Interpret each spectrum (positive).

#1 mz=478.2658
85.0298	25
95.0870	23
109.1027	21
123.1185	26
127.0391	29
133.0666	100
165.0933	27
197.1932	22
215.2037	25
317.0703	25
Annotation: Ion formula probably C22H40NO10+. This scan alone may not settle the call. Some main peaks are unassigned, so the spectrum may be mixed. Observed at 227 s.

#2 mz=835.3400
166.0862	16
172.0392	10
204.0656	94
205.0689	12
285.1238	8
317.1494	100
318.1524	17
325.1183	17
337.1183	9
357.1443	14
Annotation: Ion C42H51N4O14+, likely [M+H]+ of C42H50N4O14; structure open. Observed at 215 s.
Peaks: 357.1443 C19H21N2O5+; 337.1183 C19H17N2O4+; 325.1183 C18H17N2O4+; 317.1494 C17H21N2O4+; 285.1238 C16H17N2O3+; 204.0656 C11H10NO3+; 172.0392 C10H6NO2+; 166.0862 C9H12NO2+

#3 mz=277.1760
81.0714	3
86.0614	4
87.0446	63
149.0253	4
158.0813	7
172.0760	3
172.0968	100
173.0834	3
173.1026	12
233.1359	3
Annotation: Ion formula probably C12H25N2O5+. Observed at 245 s.
Peaks: 172.0968 C8H14NO3+ loss of C4H11NO2; 158.0813 C7H12NO3+ loss of C5H13NO2; 87.0446 C4H7O2+ loss of C8H18N2O3

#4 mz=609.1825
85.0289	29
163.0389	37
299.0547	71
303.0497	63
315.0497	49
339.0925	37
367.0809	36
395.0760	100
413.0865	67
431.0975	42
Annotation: Composition C28H33O15+; not identified further. Observed at 216 s.
Peaks: 431.0975 C21H19O10+ loss of C7H14O5; 413.0865 C21H17O9+ loss of C7H16O6; 367.0809 C20H15O7+; 339.0925 C12H19O11+; 315.0497 C16H11O7+; 303.0497 C15H11O7+; 299.0547 C16H11O6+; 163.0389 C9H7O3+; 85.0289 C4H5O2+

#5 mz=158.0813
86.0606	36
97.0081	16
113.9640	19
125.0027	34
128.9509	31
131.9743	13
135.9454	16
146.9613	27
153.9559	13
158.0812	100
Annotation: Composition C7H12NO3+; not identified further. This ion alone may not settle the call. Some main peaks are unassigned, so the spectrum may be mixed. Observed at 236 s.

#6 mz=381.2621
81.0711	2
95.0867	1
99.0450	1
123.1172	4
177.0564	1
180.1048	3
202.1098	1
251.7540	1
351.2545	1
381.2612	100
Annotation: Ion formula probably C20H38NaO5+. This ion alone may not settle the call. Observed at 225 s.

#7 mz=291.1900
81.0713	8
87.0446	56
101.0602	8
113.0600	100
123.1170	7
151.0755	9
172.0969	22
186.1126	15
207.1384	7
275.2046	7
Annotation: Fragments with one fitting formula: 123.1170 C9H15+, 113.0600 C6H9O2+, 101.0602 C5H9O2+, 87.0446 C4H7O2+. Candidate ion formulas, none certain: C13H27N2O5+, score 0.10. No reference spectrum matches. Observed at 244 s.

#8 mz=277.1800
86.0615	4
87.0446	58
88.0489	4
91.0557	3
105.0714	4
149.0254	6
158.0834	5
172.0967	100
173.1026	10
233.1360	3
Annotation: Ion formula probably C17H25O3+. The call may need more than this one scan. Some main peaks are unassigned, so the spectrum may be mixed. Observed at 239 s.

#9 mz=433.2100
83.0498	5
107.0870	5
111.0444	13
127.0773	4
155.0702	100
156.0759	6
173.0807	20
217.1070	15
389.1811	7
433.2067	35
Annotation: Fragments with one fitting formula: 111.0444 C6H7O2+, 83.0498 C5H7O+. Formula: undetermined. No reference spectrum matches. Observed at 237 s.

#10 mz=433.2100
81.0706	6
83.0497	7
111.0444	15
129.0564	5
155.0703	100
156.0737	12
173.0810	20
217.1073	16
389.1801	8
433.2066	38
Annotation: Fragments with one fitting formula: 111.0444 C6H7O2+, 83.0497 C5H7O+, 81.0706 C6H9+. Formula: undetermined. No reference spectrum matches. Observed at 245 s.

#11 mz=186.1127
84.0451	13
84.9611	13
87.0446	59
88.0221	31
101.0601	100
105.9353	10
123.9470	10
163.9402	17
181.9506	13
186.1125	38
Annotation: Ion formula probably C9H16NO3+. Observed at 242 s.
Peaks: 186.1125 precursor; 101.0601 C5H9O2+ loss of C4H7NO; 87.0446 C4H7O2+ loss of C5H9NO; 84.0451 C4H6NO+ loss of C5H10O2

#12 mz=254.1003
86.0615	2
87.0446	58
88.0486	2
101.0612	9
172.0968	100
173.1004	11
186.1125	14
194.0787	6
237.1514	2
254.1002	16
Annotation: [M+Na]+ of C10H17NO5; best candidate, uncertain: 2-[acetyl(2-acetyloxyethyl)amino]ethyl acetate, CC(=O)OCCN(CCOC(C)=O)C(C)=O. Observed at 225 s.
Chance of each structure for C10H17NO5 [M+Na]+: 2-[acetyl(2-acetyloxyethyl)amino]ethyl acetate, CC(=O)OCCN(CCOC(C)=O)C(C)=O, p=64%; something else, p=36%
Peaks: 254.1002 precursor; 194.0787 C8H13NNaO3+ loss of C2H4O2; 186.1125 C9H16NO3+ loss of CHNaO2; 172.0968 C8H14NO3+ loss of C2H3NaO2; 87.0446 C4H7O2+ loss of C6H10NNaO3

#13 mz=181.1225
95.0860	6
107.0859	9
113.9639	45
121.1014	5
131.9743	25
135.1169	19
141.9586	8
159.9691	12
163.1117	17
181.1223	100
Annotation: Ion C11H17O2+, likely [M+H]+ of C11H16O2; structure open. Observed at 231 s.

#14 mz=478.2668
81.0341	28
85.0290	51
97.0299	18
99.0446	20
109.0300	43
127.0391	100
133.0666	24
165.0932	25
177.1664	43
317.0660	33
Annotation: Ion formula probably C22H40NO10+. This scan alone may not settle the call. Observed at 215 s.

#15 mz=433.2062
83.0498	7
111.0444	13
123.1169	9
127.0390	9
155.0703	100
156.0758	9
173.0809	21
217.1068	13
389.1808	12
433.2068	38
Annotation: [M+H]+ of C20H32O10; best candidate, uncertain: 1,4,7,14,17,20-hexaoxacyclohexacosane-8,13,21,26-tetrone, O=C1CCCCC(=O)OCCOCCOC(=O)CCCCC(=O)OCCOCCO1. Class: Carboxylic acids and derivatives. Observed at 224 s.
Chance of each structure for C20H32O10 [M+H]+: 1,4,7,14,17,20-hexaoxacyclohexacosane-8,13,21,26-tetrone, O=C1CCCCC(=O)OCCOCCOC(=O)CCCCC(=O)OCCOCCO1, p=64%; something else, p=36%
Peaks: 433.2068 precursor; 389.1808 C18H29O9+ loss of C2H4O; 217.1068 C10H17O5+; 173.0809 C8H13O4+; 155.0703 C8H11O3+; 127.0390 C6H7O3+; 123.1169 C9H15+; 111.0444 C6H7O2+; 83.0498 C5H7O+

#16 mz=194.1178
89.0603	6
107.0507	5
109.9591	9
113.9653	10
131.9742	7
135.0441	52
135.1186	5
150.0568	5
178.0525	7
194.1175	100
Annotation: Ion formula probably C11H16NO2+. Observed at 241 s.
Peaks: 194.1175 precursor; 135.0441 C8H7O2+ loss of C3H9N

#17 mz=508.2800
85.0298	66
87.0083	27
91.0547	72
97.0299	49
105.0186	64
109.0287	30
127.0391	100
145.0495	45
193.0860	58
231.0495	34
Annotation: Fragments with one fitting formula: 109.0287 C6H5O2+, 105.0186 C3H5O4+, 91.0547 C7H7+, 87.0083 C3H3O3+. Formula: undetermined. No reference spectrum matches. Observed at 229 s.

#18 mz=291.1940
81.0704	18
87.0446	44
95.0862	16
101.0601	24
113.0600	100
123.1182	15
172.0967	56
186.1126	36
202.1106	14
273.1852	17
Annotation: Ion formula probably C18H27O3+. Observed at 236 s.
Peaks: 273.1852 C18H25O2+ loss of H2O; 113.0600 C6H9O2+ loss of C12H18O; 101.0601 C5H9O2+ loss of C13H18O; 95.0862 C7H11+ loss of C11H16O3; 87.0446 C4H7O2+; 81.0704 C6H9+

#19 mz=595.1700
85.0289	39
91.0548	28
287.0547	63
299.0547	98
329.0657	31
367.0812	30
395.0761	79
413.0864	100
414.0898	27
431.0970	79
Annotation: Fragments with one fitting formula: 91.0548 C7H7+, 85.0289 C4H5O2+. Formula: undetermined. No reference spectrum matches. Observed at 236 s.

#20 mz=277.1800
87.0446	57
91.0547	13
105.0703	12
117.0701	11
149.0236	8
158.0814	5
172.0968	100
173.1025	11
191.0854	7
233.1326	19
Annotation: Ion formula probably C17H25O3+. The call may need more than this one scan. Some main peaks are unassigned, so the spectrum may be mixed. Observed at 234 s.

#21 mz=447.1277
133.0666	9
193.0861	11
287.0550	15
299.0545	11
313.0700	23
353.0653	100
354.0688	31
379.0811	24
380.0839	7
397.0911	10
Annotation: Ion C22H23O10+, likely [M+H]+ of C22H22O10; structure open. Observed at 224 s.
Peaks: 397.0911 C21H17O8+ loss of CH6O2; 379.0811 C21H15O7+ loss of CH8O3; 353.0653 C19H13O7+ loss of C3H10O3; 313.0700 C17H13O6+ loss of C5H10O4; 299.0545 C16H11O6+ loss of C6H12O4; 287.0550 C15H11O6+ loss of C7H12O4; 193.0861 C11H13O3+

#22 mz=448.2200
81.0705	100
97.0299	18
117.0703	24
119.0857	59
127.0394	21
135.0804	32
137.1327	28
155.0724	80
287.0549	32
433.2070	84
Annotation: Ion formula probably C20H34NO10+. This scan alone may not settle the call. Observed at 241 s.
Peaks: 155.0724 C11H9N+•; 137.1327 C10H17+; 135.0804 C9H11O+; 127.0394 C6H7O3+; 119.0857 C9H11+; 117.0703 C9H9+; 81.0705 C6H9+

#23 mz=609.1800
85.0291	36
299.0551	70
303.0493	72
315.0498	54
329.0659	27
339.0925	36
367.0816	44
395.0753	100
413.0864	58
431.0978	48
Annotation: Composition C28H33O15+; not identified further. Observed at 235 s.
Peaks: 431.0978 C21H19O10+ loss of C7H14O5; 413.0864 C21H17O9+ loss of C7H16O6; 367.0816 C20H15O7+; 339.0925 C12H19O11+; 329.0659 C17H13O7+; 315.0498 C16H11O7+; 303.0493 C15H11O7+; 299.0551 C16H11O6+; 85.0291 C4H5O2+

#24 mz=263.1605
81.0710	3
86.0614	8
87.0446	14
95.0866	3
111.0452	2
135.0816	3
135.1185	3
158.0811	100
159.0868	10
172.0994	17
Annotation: Ion formula probably C11H23N2O5+. Observed at 240 s.
Chance of each structure: NCCOCCOCCNC(=O)CCCC(=O)O as [M+H]+, p=6%; 2-(butanoylamino)-5-ethoxy-5-oxopentanoic acid, CCCC(=O)NC(CCC(=O)OCC)C(=O)O as [M+NH4]+, p=6%; something else, p=88%
Peaks: 172.0994 C11H12N2+•; 158.0811 C7H12NO3+ loss of C4H11NO2; 87.0446 C4H7O2+ loss of C7H16N2O3

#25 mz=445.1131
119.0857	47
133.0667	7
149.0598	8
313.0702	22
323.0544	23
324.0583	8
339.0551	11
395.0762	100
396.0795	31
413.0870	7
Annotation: Ion formula probably C22H21O10+. Observed at 237 s.
Peaks: 413.0870 C21H17O9+ loss of CH4O; 395.0762 C21H15O8+ loss of CH6O2; 323.0544 C18H11O6+ loss of C4H10O4; 313.0702 C17H13O6+ loss of C5H8O4; 149.0598 C9H9O2+; 119.0857 C9H11+

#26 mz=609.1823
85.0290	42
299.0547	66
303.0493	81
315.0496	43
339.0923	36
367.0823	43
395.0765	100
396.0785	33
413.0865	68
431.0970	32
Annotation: Composition C28H33O15+; not identified further. Observed at 241 s.
Peaks: 431.0970 C21H19O10+ loss of C7H14O5; 413.0865 C21H17O9+ loss of C7H16O6; 367.0823 C20H15O7+; 339.0923 C12H19O11+; 315.0496 C16H11O7+; 303.0493 C15H11O7+; 299.0547 C16H11O6+; 85.0290 C4H5O2+

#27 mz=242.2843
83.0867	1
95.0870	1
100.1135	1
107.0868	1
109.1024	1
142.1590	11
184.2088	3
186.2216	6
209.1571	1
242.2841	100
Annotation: [M]+ of C16H36N; probably Tetrabutylammonium, CCCC[N+](CCCC)(CCCC)CCCC or a near isomer. This scan alone may not settle the call. Observed at 240 s.
Chance of each structure for C16H36N [M]+: Tetrabutylammonium, CCCC[N+](CCCC)(CCCC)CCCC, p=42%; something else, p=58%
Peaks: 242.2841 precursor; 186.2216 C12H28N+ loss of C4H8; 142.1590 C9H20N+ loss of C7H16; 83.0867 C6H11+ loss of C10H25N

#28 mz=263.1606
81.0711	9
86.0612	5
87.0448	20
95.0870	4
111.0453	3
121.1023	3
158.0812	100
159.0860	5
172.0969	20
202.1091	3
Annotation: Ion formula probably C11H23N2O5+. Observed at 234 s.
Chance of each structure: NCCOCCOCCNC(=O)CCCC(=O)O as [M+H]+, p=6%; 2-(butanoylamino)-5-ethoxy-5-oxopentanoic acid, CCCC(=O)NC(CCC(=O)OCC)C(=O)O as [M+NH4]+, p=6%; something else, p=88%
Peaks: 172.0969 C8H14NO3+ loss of C3H9NO2; 158.0812 C7H12NO3+ loss of C4H11NO2; 87.0448 C4H7O2+ loss of C7H16N2O3

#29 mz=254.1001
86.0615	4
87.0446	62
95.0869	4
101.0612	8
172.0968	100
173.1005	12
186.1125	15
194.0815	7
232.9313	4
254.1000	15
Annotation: [M+Na]+ of C10H17NO5; best candidate, uncertain: 2-[acetyl(2-acetyloxyethyl)amino]ethyl acetate, CC(=O)OCCN(CCOC(C)=O)C(C)=O. Observed at 237 s.
Chance of each structure for C10H17NO5 [M+Na]+: 2-[acetyl(2-acetyloxyethyl)amino]ethyl acetate, CC(=O)OCCN(CCOC(C)=O)C(C)=O, p=64%; something else, p=36%
Peaks: 254.1000 precursor; 194.0815 C10H12NO3+ loss of H5NaO2; 186.1125 C9H16NO3+ loss of CHNaO2; 172.0968 C8H14NO3+ loss of C2H3NaO2; 87.0446 C4H7O2+ loss of C6H10NNaO3

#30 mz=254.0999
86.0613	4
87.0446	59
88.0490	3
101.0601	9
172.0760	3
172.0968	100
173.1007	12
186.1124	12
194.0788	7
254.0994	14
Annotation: [M+Na]+ of C10H17NO5; best candidate, uncertain: 2-[acetyl(2-acetyloxyethyl)amino]ethyl acetate, CC(=O)OCCN(CCOC(C)=O)C(C)=O. Observed at 231 s.
Chance of each structure for C10H17NO5 [M+Na]+: 2-[acetyl(2-acetyloxyethyl)amino]ethyl acetate, CC(=O)OCCN(CCOC(C)=O)C(C)=O, p=65%; something else, p=35%
Peaks: 254.0994 precursor; 194.0788 C8H13NNaO3+ loss of C2H4O2; 186.1124 C9H16NO3+ loss of CHNaO2; 172.0968 C8H14NO3+ loss of C2H3NaO2; 101.0601 C5H9O2+ loss of C5H8NNaO3; 87.0446 C4H7O2+ loss of C6H10NNaO3

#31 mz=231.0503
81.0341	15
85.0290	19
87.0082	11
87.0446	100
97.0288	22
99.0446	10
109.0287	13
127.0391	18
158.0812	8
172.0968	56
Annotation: Ion formula probably C9H11O7+. Observed at 216 s.
Chance of each structure for C9H14O9 [M+H-2H2O]+: O=C(O)CC(=O)OCC1OC(O)C(O)C(O)C1O, p=27%; something else, p=73%
Peaks: 127.0391 C6H7O3+ loss of C3H4O4; 109.0287 C6H5O2+ loss of C3H6O5; 99.0446 C5H7O2+ loss of C4H4O5; 97.0288 C5H5O2+ loss of C4H6O5; 87.0446 C4H7O2+ loss of C5H4O5; 87.0082 C3H3O3+ loss of C6H8O4; 85.0290 C4H5O2+ loss of C5H6O5; 81.0341 C5H5O+ loss of C4H6O6

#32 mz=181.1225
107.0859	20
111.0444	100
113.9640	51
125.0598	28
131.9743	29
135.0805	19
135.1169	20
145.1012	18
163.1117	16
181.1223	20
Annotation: Ion C11H17O2+, likely [M+H]+ of C11H16O2; structure open. Observed at 243 s.
Peaks: 181.1223 precursor; 163.1117 C11H15O+ loss of H2O; 145.1012 C11H13+ loss of 2 H2O; 135.1169 C10H15+ loss of CH2O2; 135.0805 C9H11O+ loss of C2H6O; 125.0598 C7H9O2+ loss of C4H8; 111.0444 C6H7O2+ loss of C5H10; 107.0859 C8H11+ loss of C3H6O2

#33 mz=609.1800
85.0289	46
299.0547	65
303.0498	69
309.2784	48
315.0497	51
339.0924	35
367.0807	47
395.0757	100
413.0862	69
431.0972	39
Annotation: Composition C28H33O15+; not identified further. Observed at 229 s.
Peaks: 431.0972 C21H19O10+ loss of C7H14O5; 413.0862 C21H17O9+ loss of C7H16O6; 367.0807 C20H15O7+; 339.0924 C12H19O11+; 315.0497 C16H11O7+; 303.0498 C15H11O7+; 299.0547 C16H11O6+; 85.0289 C4H5O2+

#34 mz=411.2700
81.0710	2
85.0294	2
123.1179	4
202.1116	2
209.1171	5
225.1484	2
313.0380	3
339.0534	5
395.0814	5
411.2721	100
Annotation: Fragments with one fitting formula: 123.1179 C9H15+, 85.0294 C4H5O2+. Formula: undetermined. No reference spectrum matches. Observed at 245 s.

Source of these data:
Organism or sample type: Zea mays
Mass spectrometer: Q-Exactive
This injection: method: Q-Exactive LC-MS/MS; health: healthy
Title: 3D-Maize I
Accession: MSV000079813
